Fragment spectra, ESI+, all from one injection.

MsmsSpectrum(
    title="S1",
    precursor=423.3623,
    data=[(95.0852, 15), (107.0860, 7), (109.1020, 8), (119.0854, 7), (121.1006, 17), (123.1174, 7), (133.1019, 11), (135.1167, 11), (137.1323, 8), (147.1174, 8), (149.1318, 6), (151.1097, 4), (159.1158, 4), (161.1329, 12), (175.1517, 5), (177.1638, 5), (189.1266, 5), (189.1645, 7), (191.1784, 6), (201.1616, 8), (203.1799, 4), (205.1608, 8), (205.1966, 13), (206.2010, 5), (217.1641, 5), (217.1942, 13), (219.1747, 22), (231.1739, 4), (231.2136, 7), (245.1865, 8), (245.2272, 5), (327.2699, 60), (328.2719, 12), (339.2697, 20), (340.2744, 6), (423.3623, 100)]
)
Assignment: Likely formula C30H46O ([M+H]+, ion C30H47O+). RT 8.2 min.
Fragment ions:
m/z 95.0852 C7H11+
m/z 107.0860 C8H11+
m/z 109.1020 C8H13+
m/z 119.0854 C9H11+
m/z 121.1006 C9H13+
m/z 123.1174 C9H15+
m/z 133.1019 C10H13+
m/z 135.1167 C10H15+
m/z 137.1323 C10H17+
m/z 147.1174 C11H15+
m/z 149.1318 C11H17+
m/z 159.1158 C12H15+
m/z 161.1329 C12H17+
m/z 177.1638 C13H21+
m/z 189.1266 C13H17O+
m/z 189.1645 C14H21+
m/z 191.1784 C14H23+
m/z 203.1799 C15H23+
m/z 217.1942 C16H25+
m/z 219.1747 C15H23O+
m/z 231.1739 C16H23O+
m/z 423.3623 C30H47O+ (precursor)

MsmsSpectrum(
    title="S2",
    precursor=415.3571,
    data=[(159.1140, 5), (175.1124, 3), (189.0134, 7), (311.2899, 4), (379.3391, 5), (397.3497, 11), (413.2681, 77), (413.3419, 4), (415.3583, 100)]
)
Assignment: Best ion formula, uncertain: C28H47O2+. A better scan would help confirm this. RT 8.2 min.

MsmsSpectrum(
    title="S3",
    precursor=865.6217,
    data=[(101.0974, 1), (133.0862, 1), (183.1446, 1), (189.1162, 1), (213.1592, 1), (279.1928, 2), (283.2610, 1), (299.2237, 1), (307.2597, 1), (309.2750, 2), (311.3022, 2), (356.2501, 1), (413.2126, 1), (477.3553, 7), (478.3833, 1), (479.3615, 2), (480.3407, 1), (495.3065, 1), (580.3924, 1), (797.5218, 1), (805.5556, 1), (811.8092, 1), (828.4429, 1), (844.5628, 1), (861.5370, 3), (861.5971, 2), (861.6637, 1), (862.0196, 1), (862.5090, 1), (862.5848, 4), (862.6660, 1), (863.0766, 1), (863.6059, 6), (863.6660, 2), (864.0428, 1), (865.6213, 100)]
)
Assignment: Best ion formula, uncertain: C44H90NaO14+. This ion alone may not settle the call. RT 8.2 min.

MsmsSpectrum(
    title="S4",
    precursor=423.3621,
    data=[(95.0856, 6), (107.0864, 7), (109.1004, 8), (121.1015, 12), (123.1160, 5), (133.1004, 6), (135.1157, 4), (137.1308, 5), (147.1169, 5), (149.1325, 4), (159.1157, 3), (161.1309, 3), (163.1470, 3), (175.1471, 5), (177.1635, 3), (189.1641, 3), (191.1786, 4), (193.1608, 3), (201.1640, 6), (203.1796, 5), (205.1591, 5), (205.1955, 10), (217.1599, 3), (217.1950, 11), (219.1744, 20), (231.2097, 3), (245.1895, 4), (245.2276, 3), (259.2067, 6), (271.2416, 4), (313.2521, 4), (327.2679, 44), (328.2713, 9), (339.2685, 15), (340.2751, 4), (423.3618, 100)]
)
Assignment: Likely formula C30H46O ([M+H]+, ion C30H47O+). RT 8.2 min.
Fragment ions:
m/z 95.0856 C7H11+
m/z 107.0864 C8H11+
m/z 109.1004 C8H13+
m/z 121.1015 C9H13+
m/z 123.1160 C9H15+
m/z 133.1004 C10H13+
m/z 147.1169 C11H15+
m/z 149.1325 C11H17+
m/z 159.1157 C12H15+
m/z 163.1470 C12H19+
m/z 175.1471 C13H19+
m/z 177.1635 C13H21+
m/z 189.1641 C14H21+
m/z 191.1786 C14H23+
m/z 201.1640 C15H21+
m/z 203.1796 C15H23+
m/z 205.1591 C14H21O+
m/z 205.1955 C15H25+
m/z 217.1950 C16H25+
m/z 219.1744 C15H23O+
m/z 231.2097 C17H27+
m/z 245.1895 C17H25O+
m/z 271.2416 C20H31+
m/z 313.2521 C22H33O+
m/z 327.2679 C23H35O+
m/z 339.2685 C24H35O+
m/z 423.3618 C30H47O+ (precursor)

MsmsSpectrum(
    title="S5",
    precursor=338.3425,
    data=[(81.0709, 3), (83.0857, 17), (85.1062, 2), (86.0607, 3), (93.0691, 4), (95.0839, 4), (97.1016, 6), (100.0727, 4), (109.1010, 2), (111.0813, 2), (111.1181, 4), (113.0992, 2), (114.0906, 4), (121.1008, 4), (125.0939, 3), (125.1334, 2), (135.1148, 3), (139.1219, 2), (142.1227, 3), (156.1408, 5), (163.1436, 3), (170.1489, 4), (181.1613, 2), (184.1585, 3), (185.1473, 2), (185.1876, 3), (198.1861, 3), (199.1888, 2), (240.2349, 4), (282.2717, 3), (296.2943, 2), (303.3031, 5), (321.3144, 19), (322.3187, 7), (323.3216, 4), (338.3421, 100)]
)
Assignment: The ion is C22H44NO+. A better scan would help confirm this. RT 8.2 min.

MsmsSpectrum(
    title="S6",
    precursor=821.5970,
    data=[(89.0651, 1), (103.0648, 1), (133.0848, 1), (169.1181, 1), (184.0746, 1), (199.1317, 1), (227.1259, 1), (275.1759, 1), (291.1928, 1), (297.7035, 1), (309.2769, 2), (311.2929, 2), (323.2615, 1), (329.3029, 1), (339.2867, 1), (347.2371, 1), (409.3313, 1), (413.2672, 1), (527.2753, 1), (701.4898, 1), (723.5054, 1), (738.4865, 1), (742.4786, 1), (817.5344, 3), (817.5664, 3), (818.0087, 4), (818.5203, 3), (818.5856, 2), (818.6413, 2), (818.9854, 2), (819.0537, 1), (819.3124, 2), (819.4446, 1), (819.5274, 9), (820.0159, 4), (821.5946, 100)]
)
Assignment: Best ion formula, uncertain: C42H86NaO13+. This ion alone may not settle the call. RT 8.2 min.

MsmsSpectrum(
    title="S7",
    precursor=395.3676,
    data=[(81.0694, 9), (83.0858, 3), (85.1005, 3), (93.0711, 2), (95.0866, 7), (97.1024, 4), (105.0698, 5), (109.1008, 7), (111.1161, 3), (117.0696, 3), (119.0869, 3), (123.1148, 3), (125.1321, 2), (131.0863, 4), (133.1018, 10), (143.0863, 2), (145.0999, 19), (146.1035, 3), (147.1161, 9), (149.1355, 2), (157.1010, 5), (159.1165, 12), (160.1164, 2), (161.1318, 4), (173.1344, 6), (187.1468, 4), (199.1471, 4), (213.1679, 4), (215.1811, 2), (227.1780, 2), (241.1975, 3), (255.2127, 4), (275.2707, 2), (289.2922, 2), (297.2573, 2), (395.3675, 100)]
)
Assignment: Best ion formula, uncertain: C29H47+. Likely class: Steroids and steroid derivatives. RT 8.2 min.
Fragment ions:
m/z 81.0694 C6H9+
m/z 83.0858 C6H11+
m/z 85.1005 C6H13+
m/z 105.0698 C8H9+
m/z 109.1008 C8H13+
m/z 111.1161 C8H15+
m/z 117.0696 C9H9+
m/z 125.1321 C9H17+
m/z 131.0863 C10H11+
m/z 133.1018 C10H13+
m/z 143.0863 C11H11+
m/z 147.1161 C11H15+
m/z 157.1010 C12H13+
m/z 159.1165 C12H15+
m/z 161.1318 C12H17+
m/z 199.1471 C15H19+
m/z 297.2573 C22H33+
m/z 395.3675 C29H47+ (precursor)
Candidates, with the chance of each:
Ikshusterol, CCC(CCC(C)C1CCC2C3C(O)C=C4CC(O)CCC4(C)C3CCC12C)C(C)C as [M+H-2H2O]+ 19%
Stigmast-4-ene-3,6-diol, CCC(CCC(C)C1CCC2C3CC(O)C4=CC(O)CCC4(C)C3CCC12C)C(C)C as [M+H-2H2O]+ 4%
CCC(CCC(C)C1CCC2C3C=CC4=CC=CCC4(C)C3CCC12C)C(C)C as [M+H]+ 4%
something else 73%

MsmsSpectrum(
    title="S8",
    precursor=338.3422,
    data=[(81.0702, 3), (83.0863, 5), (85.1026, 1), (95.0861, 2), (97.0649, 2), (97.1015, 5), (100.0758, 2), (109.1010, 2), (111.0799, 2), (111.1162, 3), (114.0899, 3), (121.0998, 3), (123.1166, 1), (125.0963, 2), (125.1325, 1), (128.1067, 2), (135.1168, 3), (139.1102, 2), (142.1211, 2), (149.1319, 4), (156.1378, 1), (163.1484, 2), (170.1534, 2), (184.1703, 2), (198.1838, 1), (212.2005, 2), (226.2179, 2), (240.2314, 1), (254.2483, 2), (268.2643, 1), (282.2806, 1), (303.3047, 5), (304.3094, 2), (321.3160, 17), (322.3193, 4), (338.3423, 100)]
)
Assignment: A weak lead: FA 22:1 amide, C22H43NO, [M+H]+. RT 8.2 min.
Fragment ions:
m/z 81.0702 C6H9+
m/z 83.0863 C6H11+
m/z 95.0861 C7H11+
m/z 97.0649 C6H9O+
m/z 97.1015 C7H13+
m/z 100.0758 C5H10NO+
m/z 109.1010 C8H13+
m/z 111.0799 C7H11O+
m/z 111.1162 C8H15+
m/z 123.1166 C9H15+
m/z 125.0963 C8H13O+
m/z 125.1325 C9H17+
m/z 128.1067 C7H14NO+
m/z 135.1168 C10H15+
m/z 149.1319 C11H17+
m/z 156.1378 C9H18NO+
m/z 163.1484 C12H19+
m/z 170.1534 C10H20NO+
m/z 184.1703 C11H22NO+
m/z 212.2005 C13H26NO+
m/z 240.2314 C15H30NO+
m/z 254.2483 C16H32NO+
m/z 303.3047 C22H39+
m/z 338.3423 C22H44NO+ (precursor)

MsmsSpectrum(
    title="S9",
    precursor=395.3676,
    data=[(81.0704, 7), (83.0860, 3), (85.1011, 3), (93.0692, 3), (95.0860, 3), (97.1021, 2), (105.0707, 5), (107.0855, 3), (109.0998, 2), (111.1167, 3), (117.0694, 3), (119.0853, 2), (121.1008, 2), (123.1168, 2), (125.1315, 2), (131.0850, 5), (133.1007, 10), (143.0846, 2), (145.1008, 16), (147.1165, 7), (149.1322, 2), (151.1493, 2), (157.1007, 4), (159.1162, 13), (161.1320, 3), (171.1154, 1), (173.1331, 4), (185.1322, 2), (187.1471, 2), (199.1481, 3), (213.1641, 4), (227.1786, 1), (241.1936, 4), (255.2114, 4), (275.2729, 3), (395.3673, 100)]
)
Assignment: Best ion formula, uncertain: C29H47+. Likely class: Steroids and steroid derivatives. RT 8.2 min.
Fragment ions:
m/z 81.0704 C6H9+
m/z 83.0860 C6H11+
m/z 85.1011 C6H13+
m/z 93.0692 C7H9+
m/z 95.0860 C7H11+
m/z 105.0707 C8H9+
m/z 107.0855 C8H11+
m/z 111.1167 C8H15+
m/z 117.0694 C9H9+
m/z 119.0853 C9H11+
m/z 121.1008 C9H13+
m/z 123.1168 C9H15+
m/z 125.1315 C9H17+
m/z 131.0850 C10H11+
m/z 133.1007 C10H13+
m/z 143.0846 C11H11+
m/z 145.1008 C11H13+
m/z 147.1165 C11H15+
m/z 149.1322 C11H17+
m/z 157.1007 C12H13+
m/z 159.1162 C12H15+
m/z 161.1320 C12H17+
m/z 173.1331 C13H17+
m/z 185.1322 C14H17+
m/z 187.1471 C14H19+
m/z 199.1481 C15H19+
m/z 213.1641 C16H21+
m/z 227.1786 C17H23+
m/z 255.2114 C19H27+
m/z 275.2729 C20H35+
m/z 395.3673 C29H47+ (precursor)
Candidates, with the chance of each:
Ikshusterol, CCC(CCC(C)C1CCC2C3C(O)C=C4CC(O)CCC4(C)C3CCC12C)C(C)C as [M+H-2H2O]+ 19%
Stigmast-4-ene-3,6-diol, CCC(CCC(C)C1CCC2C3CC(O)C4=CC(O)CCC4(C)C3CCC12C)C(C)C as [M+H-2H2O]+ 4%
CCC(CCC(C)C1CCC2C3C=CC4=CC=CCC4(C)C3CCC12C)C(C)C as [M+H]+ 4%
something else 73%

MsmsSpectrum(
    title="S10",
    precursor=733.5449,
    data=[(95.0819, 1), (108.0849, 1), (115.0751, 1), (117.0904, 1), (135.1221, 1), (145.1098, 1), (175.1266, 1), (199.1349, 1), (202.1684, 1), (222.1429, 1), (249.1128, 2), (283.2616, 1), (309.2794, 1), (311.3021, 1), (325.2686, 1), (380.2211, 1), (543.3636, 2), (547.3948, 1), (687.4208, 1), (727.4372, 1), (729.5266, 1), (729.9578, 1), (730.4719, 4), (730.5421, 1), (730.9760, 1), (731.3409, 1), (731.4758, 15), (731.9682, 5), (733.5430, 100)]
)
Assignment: Best ion formula, uncertain: C38H78NaO11+. This ion alone may not settle the call. RT 8.2 min.

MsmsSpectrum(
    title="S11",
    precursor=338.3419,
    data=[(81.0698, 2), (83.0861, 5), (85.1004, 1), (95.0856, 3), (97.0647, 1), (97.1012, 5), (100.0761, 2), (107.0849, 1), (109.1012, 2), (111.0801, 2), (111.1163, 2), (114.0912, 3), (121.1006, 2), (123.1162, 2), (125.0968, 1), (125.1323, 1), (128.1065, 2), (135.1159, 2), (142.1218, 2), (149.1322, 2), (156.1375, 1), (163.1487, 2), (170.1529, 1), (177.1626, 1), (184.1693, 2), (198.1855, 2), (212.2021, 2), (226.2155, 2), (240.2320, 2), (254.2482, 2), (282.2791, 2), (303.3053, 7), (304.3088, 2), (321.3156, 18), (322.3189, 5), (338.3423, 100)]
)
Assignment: A weak lead: FA 22:1 amide, C22H43NO, [M+H]+. RT 8.2 min.
Fragment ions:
m/z 81.0698 C6H9+
m/z 83.0861 C6H11+
m/z 85.1004 C6H13+
m/z 95.0856 C7H11+
m/z 97.0647 C6H9O+
m/z 97.1012 C7H13+
m/z 100.0761 C5H10NO+
m/z 107.0849 C8H11+
m/z 109.1012 C8H13+
m/z 111.0801 C7H11O+
m/z 111.1163 C8H15+
m/z 114.0912 C6H12NO+
m/z 121.1006 C9H13+
m/z 123.1162 C9H15+
m/z 125.0968 C8H13O+
m/z 125.1323 C9H17+
m/z 128.1065 C7H14NO+
m/z 135.1159 C10H15+
m/z 142.1218 C8H16NO+
m/z 149.1322 C11H17+
m/z 156.1375 C9H18NO+
m/z 163.1487 C12H19+
m/z 170.1529 C10H20NO+
m/z 184.1693 C11H22NO+
m/z 198.1855 C12H24NO+
m/z 226.2155 C14H28NO+
m/z 240.2320 C15H30NO+
m/z 254.2482 C16H32NO+
m/z 282.2791 C18H36NO+
m/z 303.3053 C22H39+
m/z 321.3156 C22H41O+
m/z 338.3423 C22H44NO+ (precursor)

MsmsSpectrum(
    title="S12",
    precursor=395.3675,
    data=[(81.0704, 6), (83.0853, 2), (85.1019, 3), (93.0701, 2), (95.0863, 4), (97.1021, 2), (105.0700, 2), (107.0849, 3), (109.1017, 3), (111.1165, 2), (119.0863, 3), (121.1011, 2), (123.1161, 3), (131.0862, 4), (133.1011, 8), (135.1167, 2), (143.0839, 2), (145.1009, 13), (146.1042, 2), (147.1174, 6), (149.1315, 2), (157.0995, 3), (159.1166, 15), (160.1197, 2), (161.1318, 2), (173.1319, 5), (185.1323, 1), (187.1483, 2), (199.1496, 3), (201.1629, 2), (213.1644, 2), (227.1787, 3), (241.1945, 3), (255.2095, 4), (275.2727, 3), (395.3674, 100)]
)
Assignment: Best ion formula, uncertain: C29H47+. Likely class: Steroids and steroid derivatives. RT 8.2 min.
Fragment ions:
m/z 81.0704 C6H9+
m/z 83.0853 C6H11+
m/z 85.1019 C6H13+
m/z 93.0701 C7H9+
m/z 95.0863 C7H11+
m/z 105.0700 C8H9+
m/z 107.0849 C8H11+
m/z 109.1017 C8H13+
m/z 111.1165 C8H15+
m/z 119.0863 C9H11+
m/z 121.1011 C9H13+
m/z 123.1161 C9H15+
m/z 131.0862 C10H11+
m/z 133.1011 C10H13+
m/z 135.1167 C10H15+
m/z 145.1009 C11H13+
m/z 147.1174 C11H15+
m/z 149.1315 C11H17+
m/z 159.1166 C12H15+
m/z 161.1318 C12H17+
m/z 173.1319 C13H17+
m/z 185.1323 C14H17+
m/z 187.1483 C14H19+
m/z 201.1629 C15H21+
m/z 213.1644 C16H21+
m/z 227.1787 C17H23+
m/z 241.1945 C18H25+
m/z 255.2095 C19H27+
m/z 275.2727 C20H35+
m/z 395.3674 C29H47+ (precursor)
Candidates, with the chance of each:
Ikshusterol, CCC(CCC(C)C1CCC2C3C(O)C=C4CC(O)CCC4(C)C3CCC12C)C(C)C as [M+H-2H2O]+ 19%
Stigmast-4-ene-3,6-diol, CCC(CCC(C)C1CCC2C3CC(O)C4=CC(O)CCC4(C)C3CCC12C)C(C)C as [M+H-2H2O]+ 4%
CCC(CCC(C)C1CCC2C3C=CC4=CC=CCC4(C)C3CCC12C)C(C)C as [M+H]+ 4%
something else 73%

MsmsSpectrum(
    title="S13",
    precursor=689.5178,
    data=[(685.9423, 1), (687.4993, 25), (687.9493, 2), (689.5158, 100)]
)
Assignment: Best ion formula, uncertain: C36H74NaO10+. This ion alone may not settle the call. RT 8.2 min.

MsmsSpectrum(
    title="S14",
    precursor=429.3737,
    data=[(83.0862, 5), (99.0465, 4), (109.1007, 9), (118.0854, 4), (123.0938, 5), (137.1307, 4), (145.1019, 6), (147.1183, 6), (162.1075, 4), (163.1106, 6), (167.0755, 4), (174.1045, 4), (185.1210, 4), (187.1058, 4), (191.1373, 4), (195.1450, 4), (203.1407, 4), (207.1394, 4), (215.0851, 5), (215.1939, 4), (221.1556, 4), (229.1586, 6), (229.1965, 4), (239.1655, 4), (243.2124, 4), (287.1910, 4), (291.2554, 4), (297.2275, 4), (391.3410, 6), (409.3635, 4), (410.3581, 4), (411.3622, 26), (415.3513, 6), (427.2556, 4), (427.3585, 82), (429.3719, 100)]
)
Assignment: The ion is C29H49O2+. A better scan would help confirm this. RT 8.2 min.

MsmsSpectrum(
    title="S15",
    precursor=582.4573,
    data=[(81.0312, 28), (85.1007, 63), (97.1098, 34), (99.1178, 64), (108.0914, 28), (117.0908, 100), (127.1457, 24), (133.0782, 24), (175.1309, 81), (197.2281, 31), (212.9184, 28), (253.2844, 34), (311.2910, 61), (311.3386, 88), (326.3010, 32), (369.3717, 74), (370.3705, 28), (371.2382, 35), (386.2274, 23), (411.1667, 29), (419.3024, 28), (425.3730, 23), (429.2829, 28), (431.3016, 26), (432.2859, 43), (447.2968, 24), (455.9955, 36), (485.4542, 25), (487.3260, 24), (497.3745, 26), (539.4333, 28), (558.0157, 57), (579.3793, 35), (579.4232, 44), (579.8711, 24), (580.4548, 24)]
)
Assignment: Small ions: 117.0908 C6H13O2+, 85.1007 C6H13+. RT 8.3 min.

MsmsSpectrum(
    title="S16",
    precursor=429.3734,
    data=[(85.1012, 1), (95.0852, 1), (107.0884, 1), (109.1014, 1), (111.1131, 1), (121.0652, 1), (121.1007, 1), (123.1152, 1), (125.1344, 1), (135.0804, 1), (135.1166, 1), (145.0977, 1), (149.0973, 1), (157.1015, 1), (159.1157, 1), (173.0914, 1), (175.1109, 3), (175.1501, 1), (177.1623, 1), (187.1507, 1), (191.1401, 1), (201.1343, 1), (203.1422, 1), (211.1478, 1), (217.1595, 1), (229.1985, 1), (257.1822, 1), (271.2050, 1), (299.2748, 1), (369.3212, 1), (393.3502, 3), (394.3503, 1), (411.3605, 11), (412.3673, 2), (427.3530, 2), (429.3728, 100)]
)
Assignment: Best ion formula, uncertain: C29H49O2+. RT 8.3 min.
